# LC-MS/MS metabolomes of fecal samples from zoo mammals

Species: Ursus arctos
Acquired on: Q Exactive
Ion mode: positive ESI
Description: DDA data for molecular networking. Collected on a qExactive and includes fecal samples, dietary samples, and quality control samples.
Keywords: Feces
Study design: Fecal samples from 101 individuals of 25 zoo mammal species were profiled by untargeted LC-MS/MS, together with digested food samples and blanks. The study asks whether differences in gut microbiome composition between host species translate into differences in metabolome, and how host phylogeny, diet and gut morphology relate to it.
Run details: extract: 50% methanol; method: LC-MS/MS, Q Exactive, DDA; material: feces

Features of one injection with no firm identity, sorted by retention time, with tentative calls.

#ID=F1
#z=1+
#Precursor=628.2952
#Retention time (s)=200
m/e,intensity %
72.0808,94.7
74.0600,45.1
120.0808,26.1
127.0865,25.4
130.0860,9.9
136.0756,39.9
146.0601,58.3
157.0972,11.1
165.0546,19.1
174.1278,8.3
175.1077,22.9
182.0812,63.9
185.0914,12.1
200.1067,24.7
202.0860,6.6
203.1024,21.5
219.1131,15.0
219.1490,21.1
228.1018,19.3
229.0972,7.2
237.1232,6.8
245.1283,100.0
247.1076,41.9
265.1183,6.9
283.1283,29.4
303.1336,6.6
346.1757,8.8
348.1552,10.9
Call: Fragments with one fitting formula: 174.1278 C12H16N+, 157.0972 C7H13N2O2+, 136.0756 C8H10NO+, 130.0860 C6H12NO2+, 127.0865 C6H11N2O+, 120.0808 C8H10N+, 74.0600 C3H8NO+, 72.0808 C4H10N+. Candidate ion formulas, none certain: C31H42N5O9+ (100% of fragment height). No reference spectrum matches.

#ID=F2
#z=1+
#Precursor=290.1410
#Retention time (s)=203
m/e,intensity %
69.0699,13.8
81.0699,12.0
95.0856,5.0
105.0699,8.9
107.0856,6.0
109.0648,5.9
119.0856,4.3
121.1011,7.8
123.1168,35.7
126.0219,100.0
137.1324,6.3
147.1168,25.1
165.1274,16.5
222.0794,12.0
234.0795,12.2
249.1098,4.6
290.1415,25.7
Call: C13H24NO4S+; most likely C13H23NO4S as [M+H]+. No structure assigned. (p = 0.86).
Annotated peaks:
- 69.0699 = C5H9+
- 81.0699 = C6H9+
- 95.0856 = C7H11+
- 105.0699 = C8H9+
- 107.0856 = C8H11+
- 109.0648 = C7H9O+
- 119.0856 = C9H11+
- 121.1011 = C9H13+
- 123.1168 = C9H15+
- 126.0219 = C2H8NO3S+
- 137.1324 = C10H17+
- 147.1168 = C11H15+
- 165.1274 = C11H17O+
- 222.0794 = C8H16NO4S+ (C5H8 lost)
- 234.0795 = C9H16NO4S+ (C4H8 lost)
- 290.1415 = C13H24NO4S+ precursor
Chance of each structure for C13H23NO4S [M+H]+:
- CC(C)=CCCC(C)=CCC(=O)NCCS(=O)(=O)O (in silico) 0.17
- none of these 0.83

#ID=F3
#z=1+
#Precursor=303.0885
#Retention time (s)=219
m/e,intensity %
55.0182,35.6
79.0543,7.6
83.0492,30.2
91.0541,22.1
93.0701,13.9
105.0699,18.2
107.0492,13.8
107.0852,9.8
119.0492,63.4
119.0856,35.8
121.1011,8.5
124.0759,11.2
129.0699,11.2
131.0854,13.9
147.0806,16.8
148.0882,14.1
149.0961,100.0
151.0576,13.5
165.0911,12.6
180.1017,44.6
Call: Fragments with one fitting formula: 165.0911 C10H13O2+, 149.0961 C10H13O+, 131.0854 C10H11+, 129.0699 C10H9+, 124.0759 C7H10NO+, 121.1011 C9H13+, 119.0856 C9H11+, 107.0852 C8H11+, 107.0492 C7H7O+, 105.0699 C8H9+, 93.0701 C7H9+, 91.0541 C7H7+, 83.0492 C5H7O+, 79.0543 C6H7+, 55.0182 C3H3O+. Formula: undetermined. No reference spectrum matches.

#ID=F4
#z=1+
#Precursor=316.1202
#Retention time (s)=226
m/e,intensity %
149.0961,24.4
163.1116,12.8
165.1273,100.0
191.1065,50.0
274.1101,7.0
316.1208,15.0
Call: Ion formula probably C14H22NO5S+. This scan alone may not settle the call. (p = 0.72).
Annotated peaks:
- 149.0961 = C10H13O+
- 163.1116 = C11H15O+
- 165.1273 = C11H17O+
- 191.1065 = C12H15O2+
- 274.1101 = C12H20NO4S+ (C2H2O lost)
- 316.1208 = C14H22NO5S+ precursor

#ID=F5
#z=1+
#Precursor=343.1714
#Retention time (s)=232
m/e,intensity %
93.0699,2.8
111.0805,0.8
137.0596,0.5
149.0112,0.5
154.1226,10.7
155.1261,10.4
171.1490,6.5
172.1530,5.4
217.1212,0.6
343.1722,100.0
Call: Ion formula probably C15H28NaO7+. Another ion of the same compound would help confirm this.

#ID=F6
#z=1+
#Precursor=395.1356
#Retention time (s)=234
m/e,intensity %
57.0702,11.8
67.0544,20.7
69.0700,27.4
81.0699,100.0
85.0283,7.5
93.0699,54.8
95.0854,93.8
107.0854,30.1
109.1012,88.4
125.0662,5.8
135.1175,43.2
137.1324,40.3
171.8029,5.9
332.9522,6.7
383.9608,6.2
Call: Fragments with one fitting formula: 137.1324 C10H17+, 109.1012 C8H13+, 107.0854 C8H11+, 95.0854 C7H11+, 93.0699 C7H9+, 85.0283 C4H5O2+, 81.0699 C6H9+, 69.0700 C5H9+, 67.0544 C5H7+, 57.0702 C4H9+. Formula: undetermined. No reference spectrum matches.

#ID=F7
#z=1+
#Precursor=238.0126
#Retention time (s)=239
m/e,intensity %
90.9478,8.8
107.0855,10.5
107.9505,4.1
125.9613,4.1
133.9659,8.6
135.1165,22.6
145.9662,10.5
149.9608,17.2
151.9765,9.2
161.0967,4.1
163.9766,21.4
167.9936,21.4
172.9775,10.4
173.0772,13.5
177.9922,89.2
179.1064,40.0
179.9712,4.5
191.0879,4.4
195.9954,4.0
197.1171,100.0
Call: Reads as iron adduct ion (FeC6H14O6+). (p = 0.79)

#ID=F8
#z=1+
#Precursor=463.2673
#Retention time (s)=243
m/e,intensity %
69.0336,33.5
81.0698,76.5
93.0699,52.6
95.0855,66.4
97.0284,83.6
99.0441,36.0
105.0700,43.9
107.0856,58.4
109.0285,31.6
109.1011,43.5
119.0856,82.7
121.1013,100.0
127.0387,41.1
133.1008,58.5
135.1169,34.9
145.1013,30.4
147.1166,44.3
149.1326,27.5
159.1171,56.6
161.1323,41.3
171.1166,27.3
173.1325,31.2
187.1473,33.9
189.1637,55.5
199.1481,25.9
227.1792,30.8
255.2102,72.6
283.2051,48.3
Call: Ion formula probably C26H39O7+. (p = 0.50).
Annotated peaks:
- 69.0336 = C4H5O+
- 81.0698 = C6H9+
- 93.0699 = C7H9+
- 95.0855 = C7H11+
- 97.0284 = C5H5O2+
- 99.0441 = C5H7O2+
- 105.0700 = C8H9+
- 107.0856 = C8H11+
- 109.0285 = C6H5O2+
- 109.1011 = C8H13+
- 119.0856 = C9H11+
- 121.1013 = C9H13+
- 127.0387 = C6H7O3+
- 133.1008 = C10H13+
- 135.1169 = C10H15+
- 145.1013 = C11H13+
- 147.1166 = C11H15+
- 149.1326 = C11H17+
- 159.1171 = C12H15+
- 161.1323 = C12H17+
- 171.1166 = C13H15+
- 173.1325 = C13H17+
- 187.1473 = C14H19+
- 189.1637 = C14H21+
- 199.1481 = C15H19+
- 227.1792 = C17H23+
- 255.2102 = C19H27+
- 283.2051 = C20H27O+

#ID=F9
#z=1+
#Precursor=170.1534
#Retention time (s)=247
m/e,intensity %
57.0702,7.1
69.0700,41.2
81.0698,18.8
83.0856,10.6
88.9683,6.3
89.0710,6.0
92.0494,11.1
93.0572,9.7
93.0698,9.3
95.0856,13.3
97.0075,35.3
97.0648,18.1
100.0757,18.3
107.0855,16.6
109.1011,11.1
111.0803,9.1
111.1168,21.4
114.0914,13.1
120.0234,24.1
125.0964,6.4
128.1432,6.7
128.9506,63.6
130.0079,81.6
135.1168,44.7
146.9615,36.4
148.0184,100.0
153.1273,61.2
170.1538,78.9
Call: The ion is C10H20NO+.

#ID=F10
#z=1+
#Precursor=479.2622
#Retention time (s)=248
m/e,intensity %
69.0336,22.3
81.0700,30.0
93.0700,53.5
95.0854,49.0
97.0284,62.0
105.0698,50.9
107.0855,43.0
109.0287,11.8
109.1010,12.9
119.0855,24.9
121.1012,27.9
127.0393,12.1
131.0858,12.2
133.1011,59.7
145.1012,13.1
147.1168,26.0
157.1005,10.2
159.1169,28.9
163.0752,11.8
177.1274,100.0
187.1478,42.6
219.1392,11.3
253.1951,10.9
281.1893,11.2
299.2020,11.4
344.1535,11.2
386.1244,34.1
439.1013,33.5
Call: Ion formula probably C26H39O8+. (p = 0.74).
Annotated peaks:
- 69.0336 = C4H5O+
- 81.0700 = C6H9+
- 93.0700 = C7H9+
- 95.0854 = C7H11+
- 97.0284 = C5H5O2+
- 105.0698 = C8H9+
- 107.0855 = C8H11+
- 109.0287 = C6H5O2+
- 109.1010 = C8H13+
- 119.0855 = C9H11+
- 121.1012 = C9H13+
- 127.0393 = C6H7O3+
- 131.0858 = C10H11+
- 133.1011 = C10H13+
- 145.1012 = C11H13+
- 147.1168 = C11H15+
- 157.1005 = C12H13+
- 159.1169 = C12H15+
- 163.0752 = C10H11O2+
- 177.1274 = C12H17O+
- 187.1478 = C14H19+
- 253.1951 = C19H25+
- 281.1893 = C20H25O+

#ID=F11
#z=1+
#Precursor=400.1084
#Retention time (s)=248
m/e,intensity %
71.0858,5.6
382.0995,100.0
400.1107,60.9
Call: Mass differences fit H2O to 382.0995. Fragments with one fitting formula: 71.0858 C5H11+. Formula: undetermined. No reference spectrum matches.

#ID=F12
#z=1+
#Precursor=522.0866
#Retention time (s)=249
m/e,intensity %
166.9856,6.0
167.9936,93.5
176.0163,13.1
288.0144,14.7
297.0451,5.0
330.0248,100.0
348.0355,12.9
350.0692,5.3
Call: Candidate ion formulas, none certain: C23H24NO9S2+ (100% of fragment height). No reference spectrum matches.

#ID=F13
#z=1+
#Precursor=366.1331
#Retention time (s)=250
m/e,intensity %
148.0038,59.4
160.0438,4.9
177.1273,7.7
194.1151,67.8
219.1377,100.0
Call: Ion formula probably C16H25NNaO5S+. Another ion of the same compound would help confirm this. (p = 0.77).
Annotated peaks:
- 177.1273 = C12H17O+
- 194.1151 = C9H17NNaO2+
- 219.1377 = C14H19O2+

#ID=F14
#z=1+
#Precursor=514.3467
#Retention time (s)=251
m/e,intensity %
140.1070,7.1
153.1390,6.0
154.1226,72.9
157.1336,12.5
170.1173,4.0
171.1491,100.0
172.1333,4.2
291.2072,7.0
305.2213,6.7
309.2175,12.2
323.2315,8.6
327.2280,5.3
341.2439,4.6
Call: Ion formula probably C26H48N3O7+. This scan alone may not settle the call. (p = 0.81).
Annotated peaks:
- 140.1070 = C8H14NO+
- 153.1390 = C9H17N2+
- 154.1226 = C9H16NO+
- 157.1336 = C8H17N2O+
- 170.1173 = C9H16NO2+
- 171.1491 = C9H19N2O+
- 172.1333 = C9H18NO2+
- 291.2072 = C17H27N2O2+
- 305.2213 = C18H29N2O2+
- 309.2175 = C17H29N2O3+
- 323.2315 = C18H31N2O3+
- 327.2280 = C17H31N2O4+
- 341.2439 = C18H33N2O4+

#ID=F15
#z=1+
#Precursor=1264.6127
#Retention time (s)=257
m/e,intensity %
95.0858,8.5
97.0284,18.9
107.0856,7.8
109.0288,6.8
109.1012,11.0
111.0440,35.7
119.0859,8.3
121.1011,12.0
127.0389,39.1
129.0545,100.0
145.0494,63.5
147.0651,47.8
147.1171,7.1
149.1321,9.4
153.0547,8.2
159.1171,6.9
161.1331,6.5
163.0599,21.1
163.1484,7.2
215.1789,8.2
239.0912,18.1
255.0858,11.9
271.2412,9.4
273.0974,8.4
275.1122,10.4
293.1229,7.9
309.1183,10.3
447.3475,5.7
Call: Tentatively C=CC(C)(CCC=C(C)CCC=C(C)CCC=C(C)COC1OC(COC2OC(C)C(O)C(O)C2O)C(OC2OC(C)C(OC3OC(CO)C(O)C(O)C3O)C(O)C2O)C(O)C1O)OC1OC(CO)C(O)C(O)C1OC1OC(CO)C(O)C(O)C1O or a related isomer (C56H94O30, [M+NH4]+). Class: Prenol lipids. (p = 0.52).
Annotated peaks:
- 95.0858 = C7H11+
- 97.0284 = C5H5O2+
- 107.0856 = C8H11+
- 109.0288 = C6H5O2+
- 109.1012 = C8H13+
- 111.0440 = C6H7O2+
- 119.0859 = C9H11+
- 121.1011 = C9H13+
- 127.0389 = C6H7O3+
- 129.0545 = C6H9O3+
- 145.0494 = C6H9O4+
- 147.0651 = C6H11O4+
- 147.1171 = C11H15+
- 149.1321 = C11H17+
- 153.0547 = C8H9O3+
- 159.1171 = C12H15+
- 161.1331 = C12H17+
- 163.0599 = C6H11O5+
- 163.1484 = C12H19+
- 215.1789 = C16H23+
- 239.0912 = C12H15O5+
- 255.0858 = C12H15O6+
- 271.2412 = C20H31+
- 273.0974 = C12H17O7+
- 275.1122 = C12H19O7+
- 293.1229 = C12H21O8+
- 309.1183 = C12H21O9+
- 447.3475 = C28H47O4+
Chance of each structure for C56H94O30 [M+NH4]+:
- C=CC(C)(CCC=C(C)CCC=C(C)CCC=C(C)COC1OC(COC2OC(C)C(O)C(O)C2O)C(OC2OC(C)C(OC3OC(CO)C(O)C(O)C3O)C(O)C2O)C(O)C1O)OC1OC(CO)C(O)C(O)C1OC1OC(CO)C(O)C(O)C1O 0.18
- C=CC(C)(CCC=C(C)CCC=C(C)CCC=C(C)COC1OC(COC2OC(C)C(O)C(O)C2O)C(O)C(OC2OC(C)C(O)C(O)C2O)C1OC1OC(CO)C(O)C(O)C1O)OC1OC(CO)C(O)C(O)C1OC1OC(CO)C(O)C(O)C1O 0.14
- C=CC(C)(CCC=C(C)CCC=C(C)CCC=C(C)COC1OC(COC2OC(C)C(O)C(O)C2O)C(OC2OC(C)C(O)C(O)C2O)C(O)C1O)OC1OC(CO)C(OC2OC(CO)C(O)C(O)C2O)C(O)C1OC1OC(CO)C(O)C(O)C1O 0.11
- none of these 0.57
